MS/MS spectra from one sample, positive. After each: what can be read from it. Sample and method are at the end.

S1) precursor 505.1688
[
505.1683, 1.000 (C23H30NaO11+ (precursor))
475.1573, 0.025 (C22H28NaO10+)
373.1265, 0.136 (C18H22NaO7+)
335.0347, 0.041
334.9999, 0.038 (C12H8NaO10+)
334.9650, 0.033
290.7487, 0.020
203.0526, 0.277 (C6H12NaO6+)
196.1017, 0.021
183.2214, 0.019
181.0500, 0.027 (C9H9O4+)
127.0399, 0.022 (C6H7O3+)
52.8959, 0.018
]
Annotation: Ion formula probably C23H30NaO11+. Observed at 2.0 min.

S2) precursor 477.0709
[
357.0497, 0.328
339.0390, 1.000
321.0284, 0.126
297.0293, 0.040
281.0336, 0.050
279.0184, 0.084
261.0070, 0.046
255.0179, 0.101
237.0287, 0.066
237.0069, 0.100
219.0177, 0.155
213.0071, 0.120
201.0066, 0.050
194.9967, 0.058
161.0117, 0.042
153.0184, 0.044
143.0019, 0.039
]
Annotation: Likely metal adduct ion. Observed at 3.5 min.

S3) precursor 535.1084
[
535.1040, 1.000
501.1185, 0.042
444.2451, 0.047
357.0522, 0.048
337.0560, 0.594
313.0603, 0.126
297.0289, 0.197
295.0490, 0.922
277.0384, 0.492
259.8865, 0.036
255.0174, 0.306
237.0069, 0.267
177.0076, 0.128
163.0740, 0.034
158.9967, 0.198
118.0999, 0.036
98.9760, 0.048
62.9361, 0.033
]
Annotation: Ion formula probably C22H24NaO14+. This ion alone may not settle the call. Observed at 3.5 min.

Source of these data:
Organism or sample type: Quercus rubra
Mass spectrometer: Orbitrap Fusion
Material: stem
Setting: botanical garden, adult live plants
Title: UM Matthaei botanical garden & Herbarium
